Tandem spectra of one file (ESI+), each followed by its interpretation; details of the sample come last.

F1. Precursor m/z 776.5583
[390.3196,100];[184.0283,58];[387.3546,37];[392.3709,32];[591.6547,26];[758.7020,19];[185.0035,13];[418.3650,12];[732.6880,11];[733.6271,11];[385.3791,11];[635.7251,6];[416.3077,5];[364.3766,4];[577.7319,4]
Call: Ion formula probably C45H79NO7P+. RT 57.3 min.

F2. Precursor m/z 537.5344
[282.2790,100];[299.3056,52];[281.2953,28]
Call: Likely N-[2-(hexadecanoylamino)ethyl]hexadecanamide, CCCCCCCCCCCCCCCC(=O)NCCNC(=O)CCCCCCCCCCCCCCC or a close isomer (C34H68N2O2, [M+H]+). (p = 0.73). RT 57.3 min.
Possible structures for C34H68N2O2 [M+H]+ (probability): N-[2-(hexadecanoylamino)ethyl]hexadecanamide, CCCCCCCCCCCCCCCC(=O)NCCNC(=O)CCCCCCCCCCCCCCC: 73% | 2-hexyl-N-[2-(2-hexyldecanoylamino)ethyl]decanamide, CCCCCCCCC(CCCCCC)C(=O)NCCNC(=O)C(CCCCCC)CCCCCCCC: 4% | none of these: 23%

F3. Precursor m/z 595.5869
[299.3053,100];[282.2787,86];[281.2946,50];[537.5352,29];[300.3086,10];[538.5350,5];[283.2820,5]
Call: Tentative formulas, best first: C36H75N4O2+ (63% of fragment height). RT 57.3 min.

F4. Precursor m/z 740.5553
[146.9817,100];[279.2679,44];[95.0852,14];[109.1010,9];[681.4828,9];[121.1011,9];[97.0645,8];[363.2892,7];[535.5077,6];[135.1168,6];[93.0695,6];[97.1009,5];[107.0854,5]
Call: Likely formula C40H80NO7P ([M+Na]+, ion C40H80NNaO7P+). Likely class: Glycerophospholipids. (p = 0.86). RT 57.6 min.

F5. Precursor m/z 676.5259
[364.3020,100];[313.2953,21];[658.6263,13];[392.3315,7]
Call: Ion formula C37H75NO7P+; adduct and structure open. This scan alone may not settle the call. RT 57.6 min.

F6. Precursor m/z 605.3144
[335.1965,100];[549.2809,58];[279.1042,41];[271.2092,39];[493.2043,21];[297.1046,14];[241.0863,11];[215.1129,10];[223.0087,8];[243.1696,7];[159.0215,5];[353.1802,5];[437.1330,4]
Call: Ion formula C33H51O6P2+; adduct and structure open. This scan alone may not settle the call. RT 57.7 min.

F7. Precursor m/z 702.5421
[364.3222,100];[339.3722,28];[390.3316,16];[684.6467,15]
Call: Likely formula C39H76NO7P ([M+H]+, ion C39H77NO7P+). This scan alone may not settle the call. (p = 0.81). RT 57.7 min.

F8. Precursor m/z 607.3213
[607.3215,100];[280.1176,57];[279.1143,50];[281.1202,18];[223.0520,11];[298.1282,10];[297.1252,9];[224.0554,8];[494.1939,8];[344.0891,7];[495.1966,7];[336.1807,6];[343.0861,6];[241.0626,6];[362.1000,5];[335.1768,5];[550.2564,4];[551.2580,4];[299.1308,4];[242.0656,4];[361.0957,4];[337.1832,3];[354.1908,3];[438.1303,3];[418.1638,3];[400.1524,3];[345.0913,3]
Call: Ion formula probably C33H51O6P2+. What was isolated is the M+2 isotope of that ion. RT 57.7 min.

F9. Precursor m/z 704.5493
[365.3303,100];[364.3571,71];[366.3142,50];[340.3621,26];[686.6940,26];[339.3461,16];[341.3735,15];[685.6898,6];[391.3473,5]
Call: Ion formula probably C39H77NO7P+. What was isolated is the M+2 isotope of that ion. RT 57.8 min.

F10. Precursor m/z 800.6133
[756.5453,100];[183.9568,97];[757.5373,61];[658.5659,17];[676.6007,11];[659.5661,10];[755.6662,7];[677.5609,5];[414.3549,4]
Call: Ion formula probably C45H87NO8P+. This scan alone may not settle the call. Much of the strong signal is not assigned to this ion. RT 57.8 min.

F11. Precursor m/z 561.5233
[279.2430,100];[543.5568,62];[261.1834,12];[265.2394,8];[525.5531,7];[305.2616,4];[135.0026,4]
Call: Ion formula probably C37H69O3+. This scan alone may not settle the call. Much of the strong signal is not assigned to this ion. RT 57.8 min.

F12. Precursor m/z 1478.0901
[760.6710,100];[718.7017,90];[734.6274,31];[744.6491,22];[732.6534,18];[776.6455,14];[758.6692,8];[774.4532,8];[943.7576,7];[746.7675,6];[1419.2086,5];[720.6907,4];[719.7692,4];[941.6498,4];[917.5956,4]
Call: Ion formula probably C82H156N2NaO14P2+. This ion alone may not settle the call. Much of the strong signal is not assigned to this ion. RT 57.8 min.

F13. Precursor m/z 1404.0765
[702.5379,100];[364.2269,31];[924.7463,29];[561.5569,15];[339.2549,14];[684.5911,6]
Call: Ion formula probably C78H153N2O14P2+. This ion alone may not settle the call. Much of the strong signal is not assigned to this ion. RT 57.9 min.

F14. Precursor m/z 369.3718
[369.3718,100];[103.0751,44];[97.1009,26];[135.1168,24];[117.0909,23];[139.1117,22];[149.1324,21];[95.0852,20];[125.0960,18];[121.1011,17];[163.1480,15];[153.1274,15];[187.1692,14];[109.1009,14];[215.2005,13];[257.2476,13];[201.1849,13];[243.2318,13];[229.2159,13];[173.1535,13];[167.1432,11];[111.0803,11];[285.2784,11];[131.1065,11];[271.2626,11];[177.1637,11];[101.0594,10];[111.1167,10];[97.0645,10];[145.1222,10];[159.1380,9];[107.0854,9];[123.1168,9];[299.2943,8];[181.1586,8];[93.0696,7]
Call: Assigned ions: 135.1168 C10H15+, 117.0909 C6H13O2+, 103.0751 C5H11O2+, 97.1009 C7H13+. Ion formula probably C24H49O2+. Likely class: Fatty Acyls. (p = 0.89). RT 57.9 min.

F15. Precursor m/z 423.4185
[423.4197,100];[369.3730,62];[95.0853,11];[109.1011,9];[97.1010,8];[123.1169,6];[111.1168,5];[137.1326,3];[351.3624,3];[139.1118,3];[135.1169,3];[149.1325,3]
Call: By mass alone: 109.1011 C8H13+, 97.1010 C7H13+, 95.0853 C7H11+. Tentative formulas, best first: C28H55O2+ (100% of fragment height). RT 58.0 min.

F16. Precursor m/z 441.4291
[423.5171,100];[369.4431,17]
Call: Ion formula probably C28H57O3+. This ion alone may not settle the call. Much of the strong signal is not assigned to this ion. RT 58.0 min.

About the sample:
Sample origin: Homo sapiens
Acquired on: LTQ Orbitrap Velos
Method: lipidomics, positive mode
Treatment: MERS-CoV delta35 mutant infection
Time: 18 hours
Material: Calu-3 2B4 cells
Project: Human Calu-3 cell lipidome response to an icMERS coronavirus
